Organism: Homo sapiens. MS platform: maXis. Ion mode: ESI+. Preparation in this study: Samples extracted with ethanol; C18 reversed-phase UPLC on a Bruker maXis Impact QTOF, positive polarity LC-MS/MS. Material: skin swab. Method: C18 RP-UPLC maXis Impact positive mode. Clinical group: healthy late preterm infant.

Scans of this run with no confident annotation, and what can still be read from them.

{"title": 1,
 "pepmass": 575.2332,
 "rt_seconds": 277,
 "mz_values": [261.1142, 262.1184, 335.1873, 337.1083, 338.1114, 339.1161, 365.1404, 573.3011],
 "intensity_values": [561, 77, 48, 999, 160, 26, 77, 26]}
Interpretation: Tentative composition C31H36NaO9+. This scan alone may not settle the call.
Fragment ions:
261.1142 C15H17O4+

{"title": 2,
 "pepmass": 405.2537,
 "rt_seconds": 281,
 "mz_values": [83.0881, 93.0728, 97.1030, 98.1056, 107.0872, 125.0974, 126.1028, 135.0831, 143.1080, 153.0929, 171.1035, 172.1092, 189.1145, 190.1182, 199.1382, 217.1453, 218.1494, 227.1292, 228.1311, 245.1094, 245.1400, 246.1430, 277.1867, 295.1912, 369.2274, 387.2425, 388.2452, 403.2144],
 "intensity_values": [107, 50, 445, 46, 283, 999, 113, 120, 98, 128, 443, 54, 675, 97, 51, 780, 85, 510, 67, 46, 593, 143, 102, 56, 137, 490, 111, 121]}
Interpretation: Tentative composition C20H37O8+.
Fragment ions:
97.1030 C7H13+
107.0872 C8H11+
125.0974 C8H13O+
143.1080 C8H15O2+
153.0929 C9H13O2+
171.1035 C9H15O3+
189.1145 C9H17O4+
217.1453 C11H21O4+
227.1292 C12H19O4+
245.1400 C12H21O5+
295.1912 C17H27O4+
369.2274 C20H33O6+
387.2425 C20H35O7+

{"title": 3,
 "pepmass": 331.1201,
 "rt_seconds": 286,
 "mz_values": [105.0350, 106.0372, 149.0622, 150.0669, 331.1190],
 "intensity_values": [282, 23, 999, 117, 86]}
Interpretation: C18H19O6+; most likely C18H18O6 as [M+H]+. No structure assigned. Much of the strong signal is not assigned to this ion.

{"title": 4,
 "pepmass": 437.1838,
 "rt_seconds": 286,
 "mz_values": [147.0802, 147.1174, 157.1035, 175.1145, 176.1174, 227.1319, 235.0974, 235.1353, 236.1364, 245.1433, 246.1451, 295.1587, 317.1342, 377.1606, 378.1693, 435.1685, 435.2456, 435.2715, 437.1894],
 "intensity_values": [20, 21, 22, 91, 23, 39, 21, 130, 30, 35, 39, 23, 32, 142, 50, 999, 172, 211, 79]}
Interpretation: C20H30NaO9+; most likely C20H30O9 as [M+Na]+. No structure assigned. Much of the strong signal is not assigned to this ion.

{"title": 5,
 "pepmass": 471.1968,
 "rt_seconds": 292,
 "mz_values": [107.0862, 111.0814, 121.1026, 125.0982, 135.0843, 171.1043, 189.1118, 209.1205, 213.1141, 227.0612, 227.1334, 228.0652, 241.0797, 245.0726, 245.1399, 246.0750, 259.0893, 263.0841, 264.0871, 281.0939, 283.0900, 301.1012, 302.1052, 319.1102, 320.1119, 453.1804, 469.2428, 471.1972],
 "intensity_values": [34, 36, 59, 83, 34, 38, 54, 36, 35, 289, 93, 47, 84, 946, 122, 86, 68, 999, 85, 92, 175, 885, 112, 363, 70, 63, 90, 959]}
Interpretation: Tentative composition C24H32NaO8+. This scan alone may not settle the call. Much of the strong signal is not assigned to this ion.

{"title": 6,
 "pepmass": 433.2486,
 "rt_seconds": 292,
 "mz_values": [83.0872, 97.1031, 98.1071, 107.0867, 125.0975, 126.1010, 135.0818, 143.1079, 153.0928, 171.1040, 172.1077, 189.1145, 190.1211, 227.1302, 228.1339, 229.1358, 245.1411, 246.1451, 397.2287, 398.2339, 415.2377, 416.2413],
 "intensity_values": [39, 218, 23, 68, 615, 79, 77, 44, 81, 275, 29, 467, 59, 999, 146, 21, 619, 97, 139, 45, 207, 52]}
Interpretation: Tentative composition C21H37O9+.
Fragment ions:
97.1031 C7H13+
107.0867 C8H11+
125.0975 C8H13O+
135.0818 C9H11O+
143.1079 C8H15O2+
153.0928 C9H13O2+
189.1145 C9H17O4+
227.1302 C12H19O4+
245.1411 C12H21O5+
415.2377 C21H35O8+

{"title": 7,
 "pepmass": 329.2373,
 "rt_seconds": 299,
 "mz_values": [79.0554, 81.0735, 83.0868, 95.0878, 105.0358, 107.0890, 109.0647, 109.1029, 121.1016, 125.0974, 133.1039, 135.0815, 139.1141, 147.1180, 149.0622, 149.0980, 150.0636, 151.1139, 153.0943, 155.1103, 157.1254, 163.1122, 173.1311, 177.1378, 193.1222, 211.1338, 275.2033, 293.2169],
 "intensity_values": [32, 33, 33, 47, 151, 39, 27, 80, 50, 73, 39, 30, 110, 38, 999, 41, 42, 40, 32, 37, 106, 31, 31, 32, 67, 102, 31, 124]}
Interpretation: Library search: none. Formula: undetermined. Neutral losses: 2 H2O to 293.2169. Low-mass fragments fit 109.1029 C8H13+.

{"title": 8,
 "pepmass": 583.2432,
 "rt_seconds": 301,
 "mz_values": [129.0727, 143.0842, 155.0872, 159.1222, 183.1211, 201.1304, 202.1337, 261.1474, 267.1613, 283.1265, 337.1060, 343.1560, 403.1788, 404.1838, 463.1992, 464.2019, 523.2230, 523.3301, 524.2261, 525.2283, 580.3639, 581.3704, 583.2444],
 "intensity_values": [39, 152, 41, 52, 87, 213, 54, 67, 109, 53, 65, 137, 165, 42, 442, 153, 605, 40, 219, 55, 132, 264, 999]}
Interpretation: Tentative composition C26H40NaO13+.
Fragment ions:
155.0872 C12H11+
267.1613 C15H23O4+
343.1560 C18H24NaO5+
403.1788 C15H31O12+
523.2230 C26H35O11+

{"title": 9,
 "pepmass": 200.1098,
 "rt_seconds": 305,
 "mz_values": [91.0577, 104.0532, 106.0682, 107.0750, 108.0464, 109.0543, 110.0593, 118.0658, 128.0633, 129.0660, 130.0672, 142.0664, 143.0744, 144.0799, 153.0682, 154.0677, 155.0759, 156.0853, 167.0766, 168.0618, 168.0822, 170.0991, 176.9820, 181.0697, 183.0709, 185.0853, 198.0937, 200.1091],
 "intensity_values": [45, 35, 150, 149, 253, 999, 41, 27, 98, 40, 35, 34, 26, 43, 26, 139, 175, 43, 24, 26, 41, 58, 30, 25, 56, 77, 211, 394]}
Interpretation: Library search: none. Candidate ion formulas, none certain: C10H18NOS+ (83% of fragment height). Under C10H18NOS+: peaks explained: 170.0991 C9H16NS+, 156.0853 C8H14NS+, 154.0677 C8H12NS+, 106.0682 C4H12NS+, 91.0577 C4H11S+. Neutral losses: C2H6O to 154.0677.

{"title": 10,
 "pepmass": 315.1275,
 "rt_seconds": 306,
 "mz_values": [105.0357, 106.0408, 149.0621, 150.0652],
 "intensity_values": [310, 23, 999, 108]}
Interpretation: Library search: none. Candidate ion formulas, none certain: C16H19N4OS+ (95% of fragment height).

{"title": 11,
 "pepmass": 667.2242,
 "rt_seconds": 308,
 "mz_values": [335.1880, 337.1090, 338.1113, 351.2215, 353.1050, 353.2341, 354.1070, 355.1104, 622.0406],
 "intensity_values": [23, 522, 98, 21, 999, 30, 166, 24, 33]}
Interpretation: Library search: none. Candidate ion formulas, none certain: C31H39O16+ (81% of fragment height). The first would be C31H38O16 as [M+H]+.

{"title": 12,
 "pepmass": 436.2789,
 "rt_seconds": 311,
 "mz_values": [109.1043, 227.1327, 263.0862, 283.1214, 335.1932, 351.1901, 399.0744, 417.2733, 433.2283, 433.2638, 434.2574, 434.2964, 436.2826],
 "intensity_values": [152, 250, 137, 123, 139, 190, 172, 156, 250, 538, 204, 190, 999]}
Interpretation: Tentative composition C26H39NNaO3+. Another ion of the same compound would help confirm this.

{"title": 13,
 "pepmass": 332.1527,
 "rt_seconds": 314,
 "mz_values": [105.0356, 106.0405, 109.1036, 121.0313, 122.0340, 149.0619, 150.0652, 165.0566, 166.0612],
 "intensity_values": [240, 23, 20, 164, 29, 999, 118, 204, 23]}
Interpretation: Ion formula C18H22NO5+; adduct and structure open. This scan alone may not settle the call. Much of the strong signal is not assigned to this ion.

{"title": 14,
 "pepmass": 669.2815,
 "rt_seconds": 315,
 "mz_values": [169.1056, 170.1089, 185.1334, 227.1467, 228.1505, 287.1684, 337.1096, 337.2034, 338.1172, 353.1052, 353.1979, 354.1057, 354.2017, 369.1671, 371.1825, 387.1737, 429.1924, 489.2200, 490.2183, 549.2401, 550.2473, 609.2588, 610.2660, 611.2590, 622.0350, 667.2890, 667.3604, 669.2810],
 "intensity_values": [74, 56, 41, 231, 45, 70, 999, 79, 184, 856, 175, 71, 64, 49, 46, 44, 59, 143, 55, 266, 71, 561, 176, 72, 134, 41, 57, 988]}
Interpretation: Tentative composition C30H46NaO15+. This scan alone may not settle the call.
Fragment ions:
185.1334 C14H17+
337.2034 C19H29O5+
369.1671 C20H26NaO5+
549.2401 C28H37O11+
669.2810 C30H46NaO15+ precursor

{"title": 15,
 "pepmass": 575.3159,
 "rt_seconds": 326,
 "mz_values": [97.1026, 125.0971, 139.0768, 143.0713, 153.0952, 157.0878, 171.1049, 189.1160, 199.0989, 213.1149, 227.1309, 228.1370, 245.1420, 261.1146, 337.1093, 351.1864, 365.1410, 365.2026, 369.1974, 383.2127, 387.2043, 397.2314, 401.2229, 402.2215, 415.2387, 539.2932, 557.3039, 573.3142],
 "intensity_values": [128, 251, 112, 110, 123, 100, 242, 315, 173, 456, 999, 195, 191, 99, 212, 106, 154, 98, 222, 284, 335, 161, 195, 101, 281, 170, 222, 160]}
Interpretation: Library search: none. Formula: undetermined. Neutral losses: H2O to 557.3039, 2 H2O to 539.2932. Low-mass fragments fit 97.1026 C7H13+.

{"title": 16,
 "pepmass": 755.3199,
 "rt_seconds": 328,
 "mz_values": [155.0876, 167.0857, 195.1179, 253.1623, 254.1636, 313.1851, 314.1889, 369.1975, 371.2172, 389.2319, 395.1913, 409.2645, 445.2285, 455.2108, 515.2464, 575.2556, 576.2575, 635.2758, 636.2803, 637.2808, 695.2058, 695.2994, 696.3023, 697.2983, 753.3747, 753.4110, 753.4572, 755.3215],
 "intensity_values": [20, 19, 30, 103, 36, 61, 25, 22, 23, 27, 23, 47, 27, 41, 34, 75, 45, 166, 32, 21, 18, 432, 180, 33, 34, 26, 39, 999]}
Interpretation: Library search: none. Candidate ion formulas, none certain: C30H51N4O18+ (89% of fragment height). Neutral losses: C2H4O2 to 695.2994, C6H12O6 to 575.2556.

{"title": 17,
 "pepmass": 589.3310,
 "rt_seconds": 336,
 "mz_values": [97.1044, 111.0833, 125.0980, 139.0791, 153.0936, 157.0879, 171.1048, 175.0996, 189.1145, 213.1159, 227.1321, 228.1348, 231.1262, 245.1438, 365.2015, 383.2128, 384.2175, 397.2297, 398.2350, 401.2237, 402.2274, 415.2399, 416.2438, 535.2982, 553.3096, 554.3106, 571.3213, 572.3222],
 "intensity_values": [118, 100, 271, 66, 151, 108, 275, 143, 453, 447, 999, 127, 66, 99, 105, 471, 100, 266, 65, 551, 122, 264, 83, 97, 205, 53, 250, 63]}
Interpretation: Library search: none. Candidate ion formulas, none certain: C35H45N2O6+ (89% of fragment height). Neutral losses: H2O to 571.3213, 2 H2O to 553.3096. Low-mass fragments fit 125.0980 C8H13O+.

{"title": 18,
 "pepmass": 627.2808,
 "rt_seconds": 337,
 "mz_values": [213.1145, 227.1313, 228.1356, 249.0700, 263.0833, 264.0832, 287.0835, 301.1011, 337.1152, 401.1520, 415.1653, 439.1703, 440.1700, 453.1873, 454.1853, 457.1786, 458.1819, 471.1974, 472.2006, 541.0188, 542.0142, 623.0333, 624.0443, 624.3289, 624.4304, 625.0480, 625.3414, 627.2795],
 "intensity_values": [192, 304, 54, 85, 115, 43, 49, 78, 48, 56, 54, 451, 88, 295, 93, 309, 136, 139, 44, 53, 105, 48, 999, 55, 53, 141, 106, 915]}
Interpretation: Tentative composition C29H48KO12+. Another ion of the same compound would help confirm this.

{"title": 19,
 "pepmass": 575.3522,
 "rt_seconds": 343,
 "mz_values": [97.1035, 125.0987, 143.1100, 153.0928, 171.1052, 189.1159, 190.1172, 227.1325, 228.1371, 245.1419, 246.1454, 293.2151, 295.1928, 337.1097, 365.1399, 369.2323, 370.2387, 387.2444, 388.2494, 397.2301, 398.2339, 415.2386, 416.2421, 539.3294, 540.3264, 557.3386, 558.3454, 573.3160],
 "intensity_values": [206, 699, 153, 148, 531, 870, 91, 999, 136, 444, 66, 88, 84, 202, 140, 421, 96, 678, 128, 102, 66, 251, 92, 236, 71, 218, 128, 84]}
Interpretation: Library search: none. Formula: undetermined. Neutral losses: H2O to 557.3386, 2 H2O to 539.3294.
